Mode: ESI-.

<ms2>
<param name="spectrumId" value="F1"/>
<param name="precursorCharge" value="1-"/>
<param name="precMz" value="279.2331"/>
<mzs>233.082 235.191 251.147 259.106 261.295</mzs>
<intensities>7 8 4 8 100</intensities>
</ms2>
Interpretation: Best ion formula, uncertain: C18H31O2-. A better scan would help confirm this. Much of the strong signal is not assigned to this ion. Observed at 97.3 min. CE 35.

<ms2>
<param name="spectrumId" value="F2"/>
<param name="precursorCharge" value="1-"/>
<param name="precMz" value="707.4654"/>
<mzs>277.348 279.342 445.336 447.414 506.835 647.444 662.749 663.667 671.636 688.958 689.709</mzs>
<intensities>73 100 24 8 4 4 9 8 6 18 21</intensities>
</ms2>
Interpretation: Best ion formula, uncertain: C40H68O8P-. A better scan would help confirm this. Much of the strong signal is not assigned to this ion. Observed at 97.3 min. CE 35.

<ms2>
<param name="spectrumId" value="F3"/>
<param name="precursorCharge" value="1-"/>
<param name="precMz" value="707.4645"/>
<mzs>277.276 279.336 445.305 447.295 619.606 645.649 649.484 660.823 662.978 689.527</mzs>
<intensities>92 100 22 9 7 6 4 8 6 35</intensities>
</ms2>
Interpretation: Best ion formula, uncertain: C38H69NaO8P-. Another ion of the same compound would help confirm this. Much of the strong signal is not assigned to this ion. Observed at 97.4 min. CE 35.

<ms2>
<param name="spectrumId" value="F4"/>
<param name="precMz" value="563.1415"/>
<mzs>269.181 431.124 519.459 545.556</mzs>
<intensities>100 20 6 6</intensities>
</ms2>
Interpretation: Composition C26H27O14-; not identified further. A better scan would help confirm this. Much of the strong signal is not assigned to this ion. The spectrum may be mixed. Observed at 97.4 min. CE 35.

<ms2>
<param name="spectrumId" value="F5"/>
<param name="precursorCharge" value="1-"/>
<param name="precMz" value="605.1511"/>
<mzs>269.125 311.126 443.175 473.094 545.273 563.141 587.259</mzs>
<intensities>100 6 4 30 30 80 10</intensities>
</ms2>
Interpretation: Best ion formula, uncertain: C28H29O15-. A better scan would help confirm this. Observed at 97.4 min. CE 35.

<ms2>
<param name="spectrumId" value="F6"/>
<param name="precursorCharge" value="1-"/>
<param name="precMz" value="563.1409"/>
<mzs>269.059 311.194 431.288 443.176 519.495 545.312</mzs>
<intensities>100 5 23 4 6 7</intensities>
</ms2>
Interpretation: Composition C26H27O14-; not identified further. A better scan would help confirm this. The spectrum may be mixed. Observed at 97.4 min. CE 35.

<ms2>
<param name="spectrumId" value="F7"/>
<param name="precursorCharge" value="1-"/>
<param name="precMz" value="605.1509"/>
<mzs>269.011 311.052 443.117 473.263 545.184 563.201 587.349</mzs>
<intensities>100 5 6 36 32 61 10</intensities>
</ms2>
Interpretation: Best ion formula, uncertain: C28H29O15-. A better scan would help confirm this. Much of the strong signal is not assigned to this ion. Observed at 97.5 min. CE 35.

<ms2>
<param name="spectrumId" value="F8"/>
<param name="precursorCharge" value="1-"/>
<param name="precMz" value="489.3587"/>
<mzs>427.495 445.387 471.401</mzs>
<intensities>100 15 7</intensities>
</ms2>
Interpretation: Best ion formula, uncertain: C30H49O5-. A better scan would help confirm this. Much of the strong signal is not assigned to this ion. Observed at 97.6 min. CE 35.

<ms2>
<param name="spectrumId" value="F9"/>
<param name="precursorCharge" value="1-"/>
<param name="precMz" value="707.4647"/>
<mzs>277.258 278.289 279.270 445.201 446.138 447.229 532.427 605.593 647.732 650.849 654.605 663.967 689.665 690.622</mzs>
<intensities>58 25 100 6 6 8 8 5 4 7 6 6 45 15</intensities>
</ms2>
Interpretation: Best ion formula, uncertain: C40H68O8P-. A better scan would help confirm this. Much of the strong signal is not assigned to this ion. Observed at 97.6 min. CE 35.

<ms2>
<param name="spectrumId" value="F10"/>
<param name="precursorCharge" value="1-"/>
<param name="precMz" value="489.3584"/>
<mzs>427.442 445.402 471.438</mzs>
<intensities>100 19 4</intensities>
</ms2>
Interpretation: Best ion formula, uncertain: C30H49O5-. A better scan would help confirm this. Much of the strong signal is not assigned to this ion. Observed at 97.6 min. CE 35.

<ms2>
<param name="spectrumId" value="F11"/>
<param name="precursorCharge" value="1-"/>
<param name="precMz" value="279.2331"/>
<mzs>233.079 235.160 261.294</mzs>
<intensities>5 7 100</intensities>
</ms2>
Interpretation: Composition C18H31O2-; not identified further. A better scan would help confirm this. Much of the strong signal is not assigned to this ion. Observed at 97.7 min. CE 35.

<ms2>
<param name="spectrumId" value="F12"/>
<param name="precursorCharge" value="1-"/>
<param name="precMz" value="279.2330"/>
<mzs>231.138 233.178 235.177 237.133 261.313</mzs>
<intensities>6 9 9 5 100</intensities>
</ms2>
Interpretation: Best ion formula, uncertain: C18H31O2-. Much of the strong signal is not assigned to this ion. Observed at 97.7 min. CE 35.

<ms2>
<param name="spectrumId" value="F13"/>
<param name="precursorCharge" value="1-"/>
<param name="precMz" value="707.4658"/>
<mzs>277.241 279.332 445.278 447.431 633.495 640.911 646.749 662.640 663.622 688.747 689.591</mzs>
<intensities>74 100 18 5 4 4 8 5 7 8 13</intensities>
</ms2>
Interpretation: Best ion formula, uncertain: C40H68O8P-. A better scan would help confirm this. Much of the strong signal is not assigned to this ion. Observed at 97.8 min. CE 35.

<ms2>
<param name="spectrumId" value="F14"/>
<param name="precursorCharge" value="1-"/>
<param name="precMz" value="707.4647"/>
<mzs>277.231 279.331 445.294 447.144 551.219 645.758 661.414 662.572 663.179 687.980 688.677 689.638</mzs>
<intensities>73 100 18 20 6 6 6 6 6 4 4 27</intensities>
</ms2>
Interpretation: Best ion formula, uncertain: C40H68O8P-. A better scan would help confirm this. Much of the strong signal is not assigned to this ion. Observed at 97.8 min. CE 35.

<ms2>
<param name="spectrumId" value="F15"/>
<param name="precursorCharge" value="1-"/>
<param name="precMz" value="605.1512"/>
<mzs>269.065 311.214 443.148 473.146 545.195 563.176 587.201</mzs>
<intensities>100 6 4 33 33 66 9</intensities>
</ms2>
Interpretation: Best ion formula, uncertain: C28H29O15-. Observed at 97.9 min. CE 35.

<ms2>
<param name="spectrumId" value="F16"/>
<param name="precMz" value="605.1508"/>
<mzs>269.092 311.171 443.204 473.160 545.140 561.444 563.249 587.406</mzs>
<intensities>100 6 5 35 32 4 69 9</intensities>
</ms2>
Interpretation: Best ion formula, uncertain: C28H29O15-. A better scan would help confirm this. Much of the strong signal is not assigned to this ion. Observed at 97.9 min. CE 35.

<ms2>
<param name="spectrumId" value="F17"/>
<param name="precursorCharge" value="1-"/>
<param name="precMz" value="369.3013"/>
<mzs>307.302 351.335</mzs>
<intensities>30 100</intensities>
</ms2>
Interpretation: Best ion formula, uncertain: C22H41O4-. Much of the strong signal is not assigned to this ion. Observed at 98.0 min. CE 35.

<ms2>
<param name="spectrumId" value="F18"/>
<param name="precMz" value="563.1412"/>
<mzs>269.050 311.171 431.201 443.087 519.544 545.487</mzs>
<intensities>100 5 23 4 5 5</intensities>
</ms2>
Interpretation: C26H27O14-; most likely C26H28O14 as [M-H]-. No structure assigned. A better scan would help confirm this. Observed at 98.1 min. CE 35.
Peak assignments: 269.050 C8H13O10-
Structure candidates for C26H28O14 [M-H]-, most likely first: Apiin, O=c1cc(-c2ccc(O)cc2)oc2cc(OC3OC(CO)C(O)C(O)C3OC3OCC(O)(CO)C3O)cc(O)c12, p=0.18; 7-O-[beta-arabinopyranosyl-(1->6)-glucosyl]apigenin, O=c1cc(-c2ccc(O)cc2)oc2cc(OC3OC(COC4OCC(O)C(O)C4O)C(O)C(O)C3O)cc(O)c12, p=0.03; none of these, p=0.79

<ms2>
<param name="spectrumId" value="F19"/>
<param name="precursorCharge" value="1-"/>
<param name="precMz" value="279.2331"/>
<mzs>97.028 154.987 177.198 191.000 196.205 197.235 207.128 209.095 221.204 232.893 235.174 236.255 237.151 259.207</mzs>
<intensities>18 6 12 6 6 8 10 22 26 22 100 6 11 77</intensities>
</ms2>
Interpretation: Composition C18H31O2-; not identified further. May be an in-source fragment. Observed at 98.1 min. CE 35.

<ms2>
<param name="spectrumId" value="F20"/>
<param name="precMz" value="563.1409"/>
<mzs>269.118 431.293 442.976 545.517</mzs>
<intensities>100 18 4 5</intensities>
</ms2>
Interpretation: Best ion formula, uncertain: C26H27O14-. The spectrum may be mixed. Observed at 98.1 min. CE 35.
Peak assignments: 269.118 C17H17O3-
Structure candidates for C26H28O14 [M-H]-, most likely first: Schaftoside, O=c1cc(-c2ccc(O)cc2)oc2c(C3OCC(O)C(O)C3O)c(O)c(C3OC(CO)C(O)C(O)C3O)c(O)c12, p=0.27; none of these, p=0.73

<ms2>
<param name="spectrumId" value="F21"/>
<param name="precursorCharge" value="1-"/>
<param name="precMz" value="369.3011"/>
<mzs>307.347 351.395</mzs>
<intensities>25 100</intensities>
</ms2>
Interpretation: Best ion formula, uncertain: C22H41O4-. A better scan would help confirm this. Much of the strong signal is not assigned to this ion. Observed at 98.1 min. CE 35.

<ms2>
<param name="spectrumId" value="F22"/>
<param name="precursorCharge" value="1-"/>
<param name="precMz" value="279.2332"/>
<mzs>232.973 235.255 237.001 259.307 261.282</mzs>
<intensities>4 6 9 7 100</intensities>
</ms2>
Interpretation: Composition C18H31O2-; not identified further. A better scan would help confirm this. Much of the strong signal is not assigned to this ion. Observed at 98.1 min. CE 35.

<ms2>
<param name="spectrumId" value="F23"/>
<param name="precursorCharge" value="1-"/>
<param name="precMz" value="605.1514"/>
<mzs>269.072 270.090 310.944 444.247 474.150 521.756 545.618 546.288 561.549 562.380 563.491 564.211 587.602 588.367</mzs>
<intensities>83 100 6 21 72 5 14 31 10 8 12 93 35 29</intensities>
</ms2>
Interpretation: Best ion formula, uncertain: C28H29O15-. Much of the strong signal is not assigned to this ion. Observed at 98.2 min. CE 35.

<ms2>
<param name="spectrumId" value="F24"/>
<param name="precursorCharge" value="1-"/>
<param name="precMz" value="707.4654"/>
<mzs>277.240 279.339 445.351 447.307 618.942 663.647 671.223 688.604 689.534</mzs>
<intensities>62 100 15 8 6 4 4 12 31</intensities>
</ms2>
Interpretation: Best ion formula, uncertain: C40H68O8P-. A better scan would help confirm this. Much of the strong signal is not assigned to this ion. Observed at 98.2 min. CE 35.

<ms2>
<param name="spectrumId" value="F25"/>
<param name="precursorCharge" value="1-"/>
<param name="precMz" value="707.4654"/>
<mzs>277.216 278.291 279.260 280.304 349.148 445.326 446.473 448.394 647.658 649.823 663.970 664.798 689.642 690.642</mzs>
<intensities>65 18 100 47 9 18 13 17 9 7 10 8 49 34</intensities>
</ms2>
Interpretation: Best ion formula, uncertain: C40H68O8P-. Much of the strong signal is not assigned to this ion. Observed at 98.2 min. CE 35.

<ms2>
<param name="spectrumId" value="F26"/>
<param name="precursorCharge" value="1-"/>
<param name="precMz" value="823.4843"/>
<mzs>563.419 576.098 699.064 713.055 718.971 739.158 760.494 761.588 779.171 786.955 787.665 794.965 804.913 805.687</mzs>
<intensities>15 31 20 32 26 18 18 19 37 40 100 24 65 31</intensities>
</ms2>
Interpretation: Best ion formula, uncertain: C44H71O14-. Much of the strong signal is not assigned to this ion. Observed at 98.2 min. CE 35.

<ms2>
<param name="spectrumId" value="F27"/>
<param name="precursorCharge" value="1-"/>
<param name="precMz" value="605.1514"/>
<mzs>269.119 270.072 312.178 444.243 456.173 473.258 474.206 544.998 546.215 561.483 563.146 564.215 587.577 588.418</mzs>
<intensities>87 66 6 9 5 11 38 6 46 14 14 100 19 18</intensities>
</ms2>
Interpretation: Best ion formula, uncertain: C28H29O15-. A better scan would help confirm this. Much of the strong signal is not assigned to this ion. Observed at 98.3 min. CE 35.

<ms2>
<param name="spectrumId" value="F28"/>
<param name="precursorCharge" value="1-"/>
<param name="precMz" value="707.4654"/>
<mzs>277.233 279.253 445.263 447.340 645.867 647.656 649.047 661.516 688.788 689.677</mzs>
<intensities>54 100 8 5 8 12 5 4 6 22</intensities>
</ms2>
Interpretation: Best ion formula, uncertain: C40H68O8P-. A better scan would help confirm this. Much of the strong signal is not assigned to this ion. Observed at 98.3 min. CE 35.

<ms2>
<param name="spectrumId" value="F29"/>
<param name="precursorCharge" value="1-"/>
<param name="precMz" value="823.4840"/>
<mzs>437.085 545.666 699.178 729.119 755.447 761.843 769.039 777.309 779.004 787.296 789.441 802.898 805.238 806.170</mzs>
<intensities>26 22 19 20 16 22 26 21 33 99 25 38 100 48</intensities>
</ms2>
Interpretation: Best ion formula, uncertain: C44H71O14-. Much of the strong signal is not assigned to this ion. Observed at 98.3 min. CE 35.

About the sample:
Listed for the study as a whole: Petroselinum crispum, blank sample
MS platform: LTQ-FT (Thermo Fisher Scientific)
This injection: organism: Petroselinum crispum; treatment: greenhouse grown; cultivar: Paramount
Data set: LC-MS analysis of parsley
